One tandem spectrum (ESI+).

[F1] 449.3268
mz 107.086, h 7, label C8H11+ | mz 121.102, h 11, label C9H13+ | mz 135.116, h 10, label C10H15+ | mz 145.103, h 9 | mz 147.118, h 12 | mz 161.132, h 25, label C12H17+ | mz 171.115, h 6 | mz 173.133, h 8, label C13H17+ | mz 229.159, h 7, label C16H21O+ | mz 253.196, h 48 | mz 254.199, h 14 | mz 271.207, h 100, label C19H27O+ | mz 272.210, h 32 | mz 289.219, h 28, label C19H29O2+ | mz 357.280, h 12, label C24H37O2+ loss of C3H8O3 | mz 413.237, h 10 | mz 413.308, h 8, label C27H41O3+ loss of 2 H2O | mz 431.248, h 19 | mz 431.317, h 25, label C27H43O4+ loss of H2O | mz 447.243, h 17 | mz 447.320, h 14 | mz 449.327, h 13
Annotation?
Ion C27H45O5+, likely [M+H]+ of C27H44O5; structure open. Confidence 0.76. RT 372 s.
Chance of each structure for C27H44O5 [M+H]+: Paniculogenin, CC1COC2(OC3CC4C5CC(O)C6CC(O)CCC6(C)C5CCC4(C)C3C2C)C(O)C1: 24%; CC1C2C(CC3C4CCC5CC(O)CC(O)C5(C)C4CCC32C)OC12CCC(C)(O)CO2: 14%; CC1C2C(CC3C4CCC5CC(O)CC(O)C5(C)C4CCC32C)OC12CCC(CO)CO2: 4%; something else: 58%

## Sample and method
Organism: Rattus norvegicus
Mass spectrometer: impact
Preparation in this study: Cecal contents weighed and extracted with added solvent in deep-well plate; C18 reversed-phase UHPLC, Bruker maXis Impact, positive mode LC-MS/MS.
Sample metadata: material: cecal content; method: C18 reversed-phase UHPLC, positive mode, Bruker maXis Impact
Accession: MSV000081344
